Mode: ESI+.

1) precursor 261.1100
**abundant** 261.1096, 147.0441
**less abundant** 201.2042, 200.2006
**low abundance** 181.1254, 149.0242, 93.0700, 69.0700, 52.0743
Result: Tentative composition C13H18NaO4+. This ion alone may not settle the call. Estimated probability 0.62. Elutes at 4.3 min.
Peak assignments: 69.0700 = C5H9+; 93.0700 = C7H9+; 147.0441 = C9H7O2+; 149.0242 = C8H5O3+; 261.1096 = C13H18NaO4+ (precursor)

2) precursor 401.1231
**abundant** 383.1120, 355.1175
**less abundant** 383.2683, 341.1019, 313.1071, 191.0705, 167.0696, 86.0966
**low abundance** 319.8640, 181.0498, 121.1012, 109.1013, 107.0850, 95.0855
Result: Precursor loses H2O to 383.1120, CH2O2 to 355.1175, C2H4O2 to 341.1019. Fragments with one fitting formula: 121.1012 C9H13+, 109.1013 C8H13+, 107.0850 C8H11+, 95.0855 C7H11+, 86.0966 C5H12N+. Formula: undetermined. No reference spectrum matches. Elutes at 4.5 min.

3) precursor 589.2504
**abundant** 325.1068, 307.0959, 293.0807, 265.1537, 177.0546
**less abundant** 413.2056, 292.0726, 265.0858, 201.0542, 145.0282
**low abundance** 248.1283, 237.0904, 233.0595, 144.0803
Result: Fragments with one fitting formula: 144.0803 C10H10N+. Candidate ion formulas, none certain: C28H37N4O10+, score 0.14. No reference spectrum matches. Elutes at 4.5 min.

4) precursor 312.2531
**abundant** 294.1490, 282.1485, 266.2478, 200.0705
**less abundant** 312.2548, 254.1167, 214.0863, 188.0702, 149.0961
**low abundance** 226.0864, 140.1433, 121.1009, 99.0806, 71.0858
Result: The ion is C18H34NO3+. This scan alone may not settle the call. Some main peaks are unassigned, so the spectrum may be mixed. Elutes at 4.8 min.

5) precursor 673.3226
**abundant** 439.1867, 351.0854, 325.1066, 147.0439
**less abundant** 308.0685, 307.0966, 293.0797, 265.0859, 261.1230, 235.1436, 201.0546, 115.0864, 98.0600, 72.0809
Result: Fragments with one fitting formula: 115.0864 C5H11N2O+, 98.0600 C5H8NO+, 72.0809 C4H10N+. Formula: undetermined. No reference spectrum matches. Elutes at 4.5 min.

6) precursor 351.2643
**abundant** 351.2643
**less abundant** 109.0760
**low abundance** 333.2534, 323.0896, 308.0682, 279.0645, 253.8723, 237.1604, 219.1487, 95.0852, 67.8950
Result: Tentative composition C20H35N2O3+. Estimated probability 0.83. Elutes at 4.4 min.
Peak assignments: 95.0852 = C7H11+; 109.0760 = C6H9N2+; 219.1487 = C13H19N2O+; 237.1604 = C13H21N2O2+; 333.2534 = C20H33N2O2+ (loss of H2O); 351.2643 = C20H35N2O3+ (precursor)

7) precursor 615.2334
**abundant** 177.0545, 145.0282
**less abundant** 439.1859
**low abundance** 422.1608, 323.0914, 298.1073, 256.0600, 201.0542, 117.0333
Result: Ion C34H35N2O9+, likely [M+H]+ of C34H34N2O9; structure open. Estimated probability 0.70. Elutes at 4.3 min.
Peak assignments: 145.0282 = C9H5O2+; 177.0545 = C10H9O3+; 201.0542 = C12H9O3+; 256.0600 = C14H10NO4+; 439.1859 = C24H27N2O6+

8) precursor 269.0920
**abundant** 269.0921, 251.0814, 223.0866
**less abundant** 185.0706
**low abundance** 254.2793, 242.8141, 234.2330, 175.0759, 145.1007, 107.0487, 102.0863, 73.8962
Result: Tentatively 4-oxo-4-(9H-pyrido[3,4-b]indol-1-yl)butanoic acid, O=C(O)CCC(=O)c1nccc2c1[nH]c1ccccc12 (C15H12N2O3, [M+H]+). Estimated probability 0.54. Elutes at 4.3 min.
Possible structures for C15H12N2O3 [M+H]+ (probability): 54% 4-oxo-4-(9H-pyrido[3,4-b]indol-1-yl)butanoic acid, O=C(O)CCC(=O)c1nccc2c1[nH]c1ccccc12; 46% not listed
Peak assignments: 185.0706 = C11H9N2O+ (loss of C4H4O2); 223.0866 = C14H11N2O+ (loss of CH2O2); 251.0814 = C15H11N2O2+ (loss of H2O); 269.0921 = C15H13N2O3+ (precursor)

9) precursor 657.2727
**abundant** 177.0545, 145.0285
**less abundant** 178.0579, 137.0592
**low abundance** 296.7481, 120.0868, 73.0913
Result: Tentative composition C37H39N2O9+. What was isolated is the M+2 isotope of that ion. Estimated probability 0.63. Elutes at 4.7 min.

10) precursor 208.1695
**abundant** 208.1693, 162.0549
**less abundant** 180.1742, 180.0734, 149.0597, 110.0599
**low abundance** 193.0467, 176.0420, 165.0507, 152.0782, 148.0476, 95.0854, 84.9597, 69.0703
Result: Tentative composition C13H22NO+. This scan alone may not settle the call. Elutes at 4.6 min.

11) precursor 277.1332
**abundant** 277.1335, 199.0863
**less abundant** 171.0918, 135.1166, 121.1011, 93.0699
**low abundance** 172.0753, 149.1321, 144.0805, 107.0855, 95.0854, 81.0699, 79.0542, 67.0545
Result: Tentative composition C18H17N2O+. Estimated probability 0.80. Elutes at 4.8 min.
Peak assignments: 67.0545 = C5H7+; 79.0542 = C6H7+; 81.0699 = C6H9+; 93.0699 = C7H9+; 95.0854 = C7H11+; 107.0855 = C8H11+; 144.0805 = C10H10N+; 171.0918 = C11H11N2+; 172.0753 = C11H10NO+; 199.0863 = C12H11N2O+ (loss of C6H6); 277.1335 = C18H17N2O+ (precursor)

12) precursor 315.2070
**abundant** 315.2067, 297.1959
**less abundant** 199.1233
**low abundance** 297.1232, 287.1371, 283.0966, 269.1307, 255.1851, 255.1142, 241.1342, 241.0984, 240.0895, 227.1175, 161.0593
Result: Tentative composition C19H27N2O2+. Estimated probability 0.83. Elutes at 4.3 min.
Peak assignments: 199.1233 = C13H15N2+; 227.1175 = C14H15N2O+ (loss of C5H12O); 241.1342 = C15H17N2O+ (loss of C4H10O); 297.1959 = C19H25N2O+ (loss of H2O); 315.2067 = C19H27N2O2+ (precursor)

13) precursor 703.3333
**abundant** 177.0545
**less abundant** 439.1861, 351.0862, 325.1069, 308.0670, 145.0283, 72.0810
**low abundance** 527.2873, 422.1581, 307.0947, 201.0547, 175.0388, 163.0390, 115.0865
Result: Fragments with one fitting formula: 115.0865 C5H11N2O+, 72.0810 C4H10N+. Candidate ion formulas, none certain: C38H47N4O9+, score 0.14. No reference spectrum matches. Elutes at 4.5 min.

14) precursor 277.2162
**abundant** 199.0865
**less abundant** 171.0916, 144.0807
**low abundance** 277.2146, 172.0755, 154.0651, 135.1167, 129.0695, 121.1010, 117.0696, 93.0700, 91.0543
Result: The ion is C18H29O2+. This scan alone may not settle the call. Some main peaks are unassigned, so the spectrum may be mixed. Elutes at 4.8 min.

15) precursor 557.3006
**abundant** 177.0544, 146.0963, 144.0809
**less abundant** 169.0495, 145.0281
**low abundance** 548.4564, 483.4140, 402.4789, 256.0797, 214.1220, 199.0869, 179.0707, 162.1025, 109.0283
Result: Fragments with one fitting formula: 169.0495 C8H9O4+, 146.0963 C10H12N+, 144.0809 C10H10N+, 109.0283 C6H5O2+. Candidate ion formulas, none certain: C34H41N2O5+, score 0.49. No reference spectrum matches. Elutes at 4.8 min.

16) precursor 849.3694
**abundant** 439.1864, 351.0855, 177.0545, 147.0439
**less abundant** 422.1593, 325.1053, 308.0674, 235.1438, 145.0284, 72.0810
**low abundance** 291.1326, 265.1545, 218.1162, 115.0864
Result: Ion C47H53N4O11+, likely [M+H]+ of C47H52N4O11; structure open. Estimated probability 0.83. Elutes at 4.5 min.
Peak assignments: 72.0810 = C4H10N+; 115.0864 = C5H11N2O+; 145.0284 = C9H5O2+; 147.0439 = C9H7O2+; 177.0545 = C10H9O3+; 235.1438 = C13H19N2O2+; 265.1545 = C14H21N2O3+; 308.0674 = C16H10N3O4+; 325.1053 = C17H15N3O4+•; 351.0855 = C20H15O6+; 422.1593 = C24H24NO6+; 439.1864 = C24H27N2O6+

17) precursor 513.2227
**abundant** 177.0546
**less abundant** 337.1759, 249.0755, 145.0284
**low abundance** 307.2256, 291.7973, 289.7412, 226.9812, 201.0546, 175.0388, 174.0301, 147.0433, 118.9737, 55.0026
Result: Tentative composition C27H33N2O8+. Estimated probability 0.55. Elutes at 4.3 min.
Peak assignments: 145.0284 = C9H5O2+; 175.0388 = C10H7O3+; 177.0546 = C10H9O3+; 201.0546 = C12H9O3+; 249.0755 = C13H13O5+; 337.1759 = C17H25N2O5+

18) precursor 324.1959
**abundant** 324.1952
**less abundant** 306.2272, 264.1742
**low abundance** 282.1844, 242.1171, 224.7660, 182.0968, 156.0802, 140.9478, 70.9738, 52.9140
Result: Ion C21H26NO2+, likely [M+H]+ of C21H25NO2; structure open. Estimated probability 0.70. Elutes at 4.8 min.
Possible structures for C21H25NO2 [M+H]+ (probability): 41% PEPAP, CC(=O)OC1(c2ccccc2)CCN(CCc2ccccc2)CC1; 59% not listed
Peak assignments: 156.0802 = C11H10N+; 182.0968 = C13H12N+; 242.1171 = C15H16NO2+ (loss of C6H10); 264.1742 = C19H22N+ (loss of C2H4O2); 282.1844 = C19H24NO+ (loss of C2H2O); 324.1952 = C21H26NO2+ (precursor)

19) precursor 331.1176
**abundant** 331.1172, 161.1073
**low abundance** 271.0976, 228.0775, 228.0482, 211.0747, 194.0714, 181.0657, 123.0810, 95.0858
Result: Tentative composition C18H19O6+. This scan alone may not settle the call. Elutes at 4.5 min.

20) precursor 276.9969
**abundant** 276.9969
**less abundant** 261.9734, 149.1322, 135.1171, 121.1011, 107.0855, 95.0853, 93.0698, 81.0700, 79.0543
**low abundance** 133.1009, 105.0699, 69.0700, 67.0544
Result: Fragments with one fitting formula: 69.0700 C5H9+, 67.0544 C5H7+. Formula: undetermined. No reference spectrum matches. Elutes at 4.5 min.

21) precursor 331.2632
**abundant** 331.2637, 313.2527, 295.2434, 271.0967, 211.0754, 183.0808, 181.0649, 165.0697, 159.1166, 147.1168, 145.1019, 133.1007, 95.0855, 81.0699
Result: Ion C22H35O2+, likely [M+H]+ of C22H34O2; structure open. Estimated probability 0.82. Elutes at 4.8 min.
Possible structures for C22H34O2 [M+H]+ (probability): 6% C#CC1(O)CCC2C3CCC4CC(C)(O)CCC4(C)C3CCC21C; 5% CC12CCC(O)CC1CCC1C2CCC23CCCC(=O)C2CCC13; 4% CC=C1CCC2C3CCC4CC(C)(O)CCC4(C=O)C3CCC12C; 4% CC1(C2CCC3C4CC=C5CC(O)CCC5(C)C4CCC32C)CO1; 81% not listed
Peak assignments: 81.0699 = C6H9+; 95.0855 = C7H11+; 133.1007 = C10H13+; 145.1019 = C11H13+; 147.1168 = C11H15+; 159.1166 = C12H15+; 313.2527 = C22H33O+ (loss of H2O); 331.2637 = C22H35O2+ (precursor)

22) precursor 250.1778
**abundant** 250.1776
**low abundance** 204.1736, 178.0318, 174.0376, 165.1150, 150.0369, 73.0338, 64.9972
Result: Tentative composition C13H25NNaO2+. This ion alone may not settle the call. Elutes at 4.7 min.

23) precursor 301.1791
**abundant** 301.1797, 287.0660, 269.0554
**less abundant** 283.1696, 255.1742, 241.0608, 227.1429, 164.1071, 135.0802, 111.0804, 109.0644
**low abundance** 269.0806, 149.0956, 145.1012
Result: Tentative composition C19H25O3+. This scan alone may not settle the call. Elutes at 4.5 min.

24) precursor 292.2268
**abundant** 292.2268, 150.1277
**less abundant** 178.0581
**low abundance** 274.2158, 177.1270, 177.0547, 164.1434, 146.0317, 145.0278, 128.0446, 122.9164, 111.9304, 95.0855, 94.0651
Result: Tentative composition C18H30NO2+. Estimated probability 0.73. Elutes at 4.5 min.
Peak assignments: 94.0651 = C6H8N+; 95.0855 = C7H11+; 150.1277 = C10H16N+; 274.2158 = C18H28NO+ (loss of H2O); 292.2268 = C18H30NO2+ (precursor)

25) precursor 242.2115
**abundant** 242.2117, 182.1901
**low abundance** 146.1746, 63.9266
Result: Ion C14H28NO2+, likely [M+H]+ of C14H27NO2; structure open. Estimated probability 0.73. Elutes at 4.3 min.
Peak assignments: 182.1901 = C12H24N+ (loss of C2H4O2); 242.2117 = C14H28NO2+ (precursor)

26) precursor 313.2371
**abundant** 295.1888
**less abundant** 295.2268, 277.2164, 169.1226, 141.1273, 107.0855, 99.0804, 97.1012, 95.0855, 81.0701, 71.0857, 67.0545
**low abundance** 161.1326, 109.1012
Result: Tentative composition C18H33O4+. Estimated probability 0.80. Elutes at 4.8 min.
Peak assignments: 67.0545 = C5H7+; 71.0857 = C5H11+; 81.0701 = C6H9+; 95.0855 = C7H11+; 97.1012 = C7H13+; 99.0804 = C6H11O+; 107.0855 = C8H11+; 109.1012 = C8H13+; 141.1273 = C9H17O+; 161.1326 = C12H17+; 169.1226 = C10H17O2+; 277.2164 = C18H29O2+ (loss of 2 H2O); 295.2268 = C18H31O3+ (loss of H2O)

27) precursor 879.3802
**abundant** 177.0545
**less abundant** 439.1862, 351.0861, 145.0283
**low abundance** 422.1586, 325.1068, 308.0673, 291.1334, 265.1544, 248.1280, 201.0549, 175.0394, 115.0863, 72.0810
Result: Tentative composition C48H55N4O12+. Estimated probability 0.89. Elutes at 4.5 min.
Peak assignments: 72.0810 = C4H10N+; 145.0283 = C9H5O2+; 177.0545 = C10H9O3+; 265.1544 = C14H21N2O3+; 291.1334 = C15H19N2O4+; 308.0673 = C16H10N3O4+; 325.1068 = C19H17O5+; 351.0861 = C20H15O6+; 439.1862 = C24H27N2O6+

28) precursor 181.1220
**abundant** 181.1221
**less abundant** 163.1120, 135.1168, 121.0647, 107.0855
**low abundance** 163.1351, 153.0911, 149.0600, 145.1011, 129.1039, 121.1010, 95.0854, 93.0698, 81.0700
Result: Precursor loses H2O to 163.1120, 2 H2O to 145.1011, CH2O2 to 135.1168, C2H4O2 to 121.1010. Fragments with one fitting formula: 163.1120 C11H15O+, 153.0911 C9H13O2+, 135.1168 C10H15+, 121.1010 C9H13+, 121.0647 C8H9O+, 107.0855 C8H11+, 95.0854 C7H11+, 93.0698 C7H9+, 81.0700 C6H9+. Formula: undetermined. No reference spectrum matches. Elutes at 4.5 min.

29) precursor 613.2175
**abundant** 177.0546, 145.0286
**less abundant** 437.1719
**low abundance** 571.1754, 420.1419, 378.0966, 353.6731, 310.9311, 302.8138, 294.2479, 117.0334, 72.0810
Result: Tentative composition C34H33N2O9+. Estimated probability 0.63. Elutes at 4.7 min.
Peak assignments: 72.0810 = C4H10N+; 145.0286 = C9H5O2+; 177.0546 = C10H9O3+; 378.0966 = C21H16NO6+; 437.1719 = C24H25N2O6+

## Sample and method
Source given for the study: environmental samples
MS platform: Q Exactive
Preparation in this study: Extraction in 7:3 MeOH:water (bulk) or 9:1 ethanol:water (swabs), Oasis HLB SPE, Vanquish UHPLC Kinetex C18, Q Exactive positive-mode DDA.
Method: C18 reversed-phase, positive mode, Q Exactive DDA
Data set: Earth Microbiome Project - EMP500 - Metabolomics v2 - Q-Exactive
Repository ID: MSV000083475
